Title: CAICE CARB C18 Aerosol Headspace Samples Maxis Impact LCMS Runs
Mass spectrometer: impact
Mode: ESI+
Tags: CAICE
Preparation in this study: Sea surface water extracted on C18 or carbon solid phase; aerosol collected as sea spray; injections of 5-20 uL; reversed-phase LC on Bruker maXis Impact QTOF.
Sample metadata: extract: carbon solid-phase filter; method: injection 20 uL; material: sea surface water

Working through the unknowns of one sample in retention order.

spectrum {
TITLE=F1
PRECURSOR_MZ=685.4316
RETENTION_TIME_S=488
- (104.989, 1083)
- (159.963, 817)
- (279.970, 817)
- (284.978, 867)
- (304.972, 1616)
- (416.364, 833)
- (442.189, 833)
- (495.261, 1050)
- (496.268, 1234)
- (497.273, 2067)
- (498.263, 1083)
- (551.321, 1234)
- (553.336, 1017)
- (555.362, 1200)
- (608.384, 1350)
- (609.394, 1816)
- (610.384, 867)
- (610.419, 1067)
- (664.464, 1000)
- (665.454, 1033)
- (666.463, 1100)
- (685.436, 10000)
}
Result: Tentative composition C42H63NaO4P+. This ion alone may not settle the call.

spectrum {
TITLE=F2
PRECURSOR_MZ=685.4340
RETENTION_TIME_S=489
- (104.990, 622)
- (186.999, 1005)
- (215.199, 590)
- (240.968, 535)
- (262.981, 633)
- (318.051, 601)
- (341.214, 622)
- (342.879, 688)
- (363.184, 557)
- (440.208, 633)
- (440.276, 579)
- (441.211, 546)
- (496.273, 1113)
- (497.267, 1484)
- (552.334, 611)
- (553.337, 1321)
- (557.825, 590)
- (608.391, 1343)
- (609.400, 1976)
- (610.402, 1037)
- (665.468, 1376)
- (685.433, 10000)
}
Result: Tentative composition C42H63NaO4P+. This ion alone may not settle the call.

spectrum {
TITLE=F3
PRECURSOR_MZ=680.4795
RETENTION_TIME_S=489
- (104.994, 387)
- (155.106, 356)
- (254.987, 443)
- (383.145, 493) C22H24O4P+
- (416.896, 387)
- (439.201, 2072) C26H32O4P+
- (440.205, 861)
- (495.267, 10000) C30H40O4P+
- (496.273, 3232)
- (497.271, 424)
- (497.322, 437) C31H46O3P+
- (551.329, 7129) C34H48O4P+
- (552.332, 2632)
- (552.398, 418)
- (553.330, 786)
- (607.391, 7642) C38H56O4P+
- (608.398, 4272)
- (608.522, 618)
- (609.400, 892)
- (663.456, 5576) C42H64O4P+
- (664.455, 2258) C41H63NO4P+
- (665.460, 1210)
}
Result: Tentative composition C42H67NO4P+.

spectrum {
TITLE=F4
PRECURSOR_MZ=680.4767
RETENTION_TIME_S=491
- (228.984, 421)
- (311.131, 628)
- (311.258, 359)
- (363.164, 421)
- (383.143, 1060) C22H24O4P+
- (439.201, 2496) C26H32O4P+
- (440.205, 791)
- (495.267, 10000) C30H40O4P+
- (496.268, 2810)
- (530.294, 499)
- (551.327, 5737) C34H48O4P+
- (552.329, 2686)
- (552.404, 370)
- (554.335, 398)
- (607.391, 5845) C38H56O4P+
- (607.483, 398)
- (608.393, 2607)
- (609.392, 684)
- (610.386, 370)
- (663.456, 3157) C42H64O4P+
- (664.459, 2328)
- (665.456, 510)
}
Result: Tentative composition C42H67NO4P+. Class: Organic phosphoric acids and derivatives.

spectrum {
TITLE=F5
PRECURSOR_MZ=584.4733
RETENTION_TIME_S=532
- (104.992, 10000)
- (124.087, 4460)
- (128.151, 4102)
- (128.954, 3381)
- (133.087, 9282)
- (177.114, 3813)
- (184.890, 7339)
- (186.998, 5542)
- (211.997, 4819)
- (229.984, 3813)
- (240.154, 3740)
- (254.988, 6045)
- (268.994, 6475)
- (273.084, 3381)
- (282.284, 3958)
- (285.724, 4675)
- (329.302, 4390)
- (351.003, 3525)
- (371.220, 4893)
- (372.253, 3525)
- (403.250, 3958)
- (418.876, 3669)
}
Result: Tentative composition C30H66NO9+. A better scan would help confirm this. Much of the strong signal is not assigned to this ion.

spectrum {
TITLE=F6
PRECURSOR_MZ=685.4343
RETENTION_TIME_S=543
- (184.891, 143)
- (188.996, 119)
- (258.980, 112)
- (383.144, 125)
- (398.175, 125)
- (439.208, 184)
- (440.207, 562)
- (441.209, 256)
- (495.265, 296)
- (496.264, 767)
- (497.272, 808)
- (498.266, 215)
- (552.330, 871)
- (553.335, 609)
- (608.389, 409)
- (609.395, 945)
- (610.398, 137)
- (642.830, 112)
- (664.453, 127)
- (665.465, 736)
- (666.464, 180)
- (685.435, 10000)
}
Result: Tentative composition C42H63NaO4P+. This ion alone may not settle the call.

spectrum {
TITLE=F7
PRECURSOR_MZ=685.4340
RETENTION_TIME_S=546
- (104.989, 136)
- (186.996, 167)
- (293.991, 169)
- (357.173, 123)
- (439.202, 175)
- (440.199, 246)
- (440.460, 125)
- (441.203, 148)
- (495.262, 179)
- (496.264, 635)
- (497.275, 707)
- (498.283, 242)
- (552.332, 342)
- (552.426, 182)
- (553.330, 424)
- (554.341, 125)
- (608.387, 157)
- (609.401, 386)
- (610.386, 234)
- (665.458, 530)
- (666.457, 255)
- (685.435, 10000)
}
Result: Tentative composition C42H63NaO4P+. This ion alone may not settle the call.

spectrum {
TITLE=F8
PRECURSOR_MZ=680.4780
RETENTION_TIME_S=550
- (269.003, 323)
- (383.142, 510) C22H24O4P+
- (439.204, 2517) C26H32O4P+
- (440.208, 510)
- (495.267, 10000) C30H40O4P+
- (496.270, 2280)
- (497.269, 586)
- (551.329, 7734) C34H48O4P+
- (552.331, 2435)
- (553.334, 728)
- (607.391, 6421) C38H56O4P+
- (608.393, 3030)
- (609.402, 494) C38H58O4P+
- (663.454, 4229) C42H64O4P+
- (664.455, 2637) C41H63NO4P+
- (665.458, 597)
}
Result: Tentative composition C42H67NO4P+.

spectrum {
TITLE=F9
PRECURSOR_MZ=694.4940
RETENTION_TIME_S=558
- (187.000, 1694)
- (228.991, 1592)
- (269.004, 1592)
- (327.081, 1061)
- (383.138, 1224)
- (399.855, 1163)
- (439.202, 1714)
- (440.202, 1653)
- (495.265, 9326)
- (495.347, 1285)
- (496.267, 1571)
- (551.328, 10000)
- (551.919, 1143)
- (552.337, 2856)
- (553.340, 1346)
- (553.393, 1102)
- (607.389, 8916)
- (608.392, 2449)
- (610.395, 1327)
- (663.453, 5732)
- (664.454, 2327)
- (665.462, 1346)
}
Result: Losses from the precursor: CH5N to 663.453.

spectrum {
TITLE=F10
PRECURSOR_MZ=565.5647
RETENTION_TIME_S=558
- (109.100, 1252) C8H13+
- (131.053, 1052)
- (143.032, 1208)
- (187.033, 1387)
- (239.126, 1096)
- (248.988, 1343)
- (266.885, 1544)
- (281.287, 1655) C19H37O+
- (281.308, 1432)
- (282.280, 10000) C18H36NO+
- (283.282, 1991)
- (293.040, 1141)
- (299.306, 2372) C18H39N2O+
- (300.315, 1611)
- (309.326, 1387) C20H41N2+
- (310.311, 8525) C20H40NO+
- (311.312, 6353)
- (315.174, 1298)
- (327.337, 2954) C20H43N2O+
- (356.095, 1186)
- (481.177, 1208)
- (562.110, 1163)
}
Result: Tentative composition C36H73N2O2+.
Chance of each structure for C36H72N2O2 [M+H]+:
- N-[2-(hexadecanoylamino)ethyl]octadecanamide, CCCCCCCCCCCCCCCCCC(=O)NCCNC(=O)CCCCCCCCCCCCCCC, p=0.29
- N-[4-(hexadecanoylamino)butyl]hexadecanamide, CCCCCCCCCCCCCCCC(=O)NCCCCNC(=O)CCCCCCCCCCCCCCC, p=0.10
- something else, p=0.61

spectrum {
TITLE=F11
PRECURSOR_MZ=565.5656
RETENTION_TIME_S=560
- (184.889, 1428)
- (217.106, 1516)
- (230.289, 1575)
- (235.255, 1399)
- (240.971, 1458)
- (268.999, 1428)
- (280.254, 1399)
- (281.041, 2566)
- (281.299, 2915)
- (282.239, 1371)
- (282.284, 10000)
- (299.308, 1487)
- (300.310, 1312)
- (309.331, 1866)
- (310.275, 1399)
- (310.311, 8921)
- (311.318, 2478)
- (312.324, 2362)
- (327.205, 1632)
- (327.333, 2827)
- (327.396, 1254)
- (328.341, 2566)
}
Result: Tentative composition C36H73N2O2+. Much of the strong signal is not assigned to this ion.

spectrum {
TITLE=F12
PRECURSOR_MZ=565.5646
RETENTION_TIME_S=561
- (107.009, 916)
- (165.163, 826) C12H21+
- (254.986, 772)
- (268.999, 772)
- (281.300, 1868)
- (282.281, 10000) C18H36NO+
- (282.331, 808)
- (283.285, 2244)
- (284.284, 790)
- (299.309, 3430)
- (300.315, 969)
- (306.724, 988)
- (308.311, 862)
- (310.003, 880)
- (310.313, 5171) C20H40NO+
- (311.315, 1274)
- (327.331, 1185)
- (488.090, 808)
- (501.327, 808)
- (507.016, 808)
- (529.902, 808)
- (547.923, 1041)
}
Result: Tentative composition C36H73N2O2+. This spectrum alone may not be enough to confirm it.
Chance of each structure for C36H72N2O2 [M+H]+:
- N-[2-(hexadecanoylamino)ethyl]octadecanamide, CCCCCCCCCCCCCCCCCC(=O)NCCNC(=O)CCCCCCCCCCCCCCC, p=0.08
- CCCCCCCCCCCCCCCC(=O)NCCN(CC)C(=O)CCCCCCCCCCCCCCC (in silico), p=0.04
- something else, p=0.88

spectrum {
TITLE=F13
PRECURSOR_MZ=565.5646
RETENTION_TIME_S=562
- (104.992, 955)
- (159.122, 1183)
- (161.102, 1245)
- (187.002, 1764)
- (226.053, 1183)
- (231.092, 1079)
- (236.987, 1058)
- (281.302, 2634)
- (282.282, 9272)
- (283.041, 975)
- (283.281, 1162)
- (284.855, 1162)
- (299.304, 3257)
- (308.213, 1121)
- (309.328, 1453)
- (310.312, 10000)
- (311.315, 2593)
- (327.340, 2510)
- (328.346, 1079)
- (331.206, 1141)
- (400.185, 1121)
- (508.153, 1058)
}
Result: Formula candidates: C36H73N2O2+ 0.21.

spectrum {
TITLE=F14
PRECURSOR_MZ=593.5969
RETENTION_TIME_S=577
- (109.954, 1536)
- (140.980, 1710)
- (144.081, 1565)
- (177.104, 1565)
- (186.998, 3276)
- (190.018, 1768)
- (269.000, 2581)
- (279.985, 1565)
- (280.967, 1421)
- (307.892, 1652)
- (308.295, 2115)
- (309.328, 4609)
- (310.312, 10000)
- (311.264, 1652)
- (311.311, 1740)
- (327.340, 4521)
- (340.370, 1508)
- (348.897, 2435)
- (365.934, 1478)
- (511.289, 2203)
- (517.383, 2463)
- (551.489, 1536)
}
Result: Tentative composition C38H77N2O2+. Much of the strong signal is not assigned to this ion.

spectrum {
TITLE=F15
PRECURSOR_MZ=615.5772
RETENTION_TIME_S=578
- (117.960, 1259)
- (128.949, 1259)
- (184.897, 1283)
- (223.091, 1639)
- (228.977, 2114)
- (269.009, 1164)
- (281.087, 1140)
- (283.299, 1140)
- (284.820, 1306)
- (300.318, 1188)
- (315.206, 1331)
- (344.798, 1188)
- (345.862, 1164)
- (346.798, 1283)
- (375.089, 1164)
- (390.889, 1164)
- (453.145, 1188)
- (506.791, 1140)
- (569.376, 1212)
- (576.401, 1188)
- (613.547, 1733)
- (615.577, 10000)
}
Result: Tentative composition C38H76N2NaO2+. This ion alone may not settle the call. Much of the strong signal is not assigned to this ion.
